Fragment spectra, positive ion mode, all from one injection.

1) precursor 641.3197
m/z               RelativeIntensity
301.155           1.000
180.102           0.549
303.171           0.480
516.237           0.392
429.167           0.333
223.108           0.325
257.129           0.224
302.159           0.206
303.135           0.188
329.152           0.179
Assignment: No annotation. Elutes at 245 s.

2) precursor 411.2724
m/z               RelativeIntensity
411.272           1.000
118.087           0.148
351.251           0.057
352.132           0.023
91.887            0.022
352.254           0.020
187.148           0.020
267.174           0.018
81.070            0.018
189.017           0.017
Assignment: Mass differences fit C2H4O2 to 351.251. Low-mass fragments fit 118.087 C5H12NO2+, 81.070 C6H9+. Elutes at 244 s.

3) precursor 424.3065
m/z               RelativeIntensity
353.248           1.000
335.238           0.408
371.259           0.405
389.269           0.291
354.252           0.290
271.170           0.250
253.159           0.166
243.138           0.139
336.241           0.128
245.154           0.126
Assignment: Mass differences fit H2O + NH3 to 389.269. Peaks explained: 371.259 C24H35O3+, 353.248 C24H33O2+, 335.238 C24H31O+. Tentatively 7-Ketodeoxycholic acid, CC(CCC(=O)O)C1CCC2C3C(=O)CC4CC(O)CCC4(C)C3CC(O)C12C (C24H38O5, [M+NH4]+). (p = 0.65). Elutes at 242 s.
Candidates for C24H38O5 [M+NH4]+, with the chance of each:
- 0.65 7-Ketodeoxycholic acid, CC(CCC(=O)O)C1CCC2C3C(=O)CC4CC(O)CCC4(C)C3CC(O)C12C
- 0.35 other

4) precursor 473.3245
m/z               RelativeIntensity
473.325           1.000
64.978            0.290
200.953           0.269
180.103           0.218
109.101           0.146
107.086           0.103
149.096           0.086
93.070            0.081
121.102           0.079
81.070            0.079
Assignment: Ion formula C27H46NaO5+; adduct and structure open. This ion alone may not settle the call. Elutes at 242 s.

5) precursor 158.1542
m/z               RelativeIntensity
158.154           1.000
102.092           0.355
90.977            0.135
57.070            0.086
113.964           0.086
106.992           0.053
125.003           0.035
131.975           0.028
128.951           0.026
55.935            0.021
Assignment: Mass differences fit C4H8 to 102.092. Assigned ions: 102.092 C5H12NO+, 57.070 C4H9+. C9H20NO+; most likely C9H19NO as [M+H]+. No structure assigned. (p = 0.86). Elutes at 245 s.
Candidates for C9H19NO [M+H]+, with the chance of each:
- 0.11 N-(2-methylpropyl)pentanamide, CCCCC(=O)NCC(C)C
- 0.08 3-methyl-N-(2-methylpropyl)butanamide, CC(C)CNC(=O)CC(C)C
- 0.04 N,N-dibutylformamide, CCCCN(C=O)CCCC
- 0.77 other

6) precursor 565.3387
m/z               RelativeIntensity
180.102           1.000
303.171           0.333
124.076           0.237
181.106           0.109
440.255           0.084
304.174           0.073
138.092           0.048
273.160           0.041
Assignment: Low-mass fragments fit 124.076 C7H10NO+. Formula candidates: C32H45N4O5+ (score 0.13, explains 93%). Elutes at 242 s.

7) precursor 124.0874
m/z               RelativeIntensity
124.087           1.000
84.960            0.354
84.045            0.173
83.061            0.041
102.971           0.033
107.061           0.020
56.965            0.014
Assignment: Tentative composition C6H10N3+. This spectrum alone may not be enough to confirm it. Elutes at 241 s.

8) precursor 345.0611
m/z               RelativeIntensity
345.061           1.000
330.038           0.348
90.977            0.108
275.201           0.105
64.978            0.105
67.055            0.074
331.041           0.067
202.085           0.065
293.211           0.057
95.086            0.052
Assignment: C17H13O8+; most likely C17H12O8 as [M+H]+. No structure assigned. Elutes at 243 s.

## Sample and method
Acquired on: maXis II
Run type: standard
Data set: Foodomics - Workshop Dataset
Accession: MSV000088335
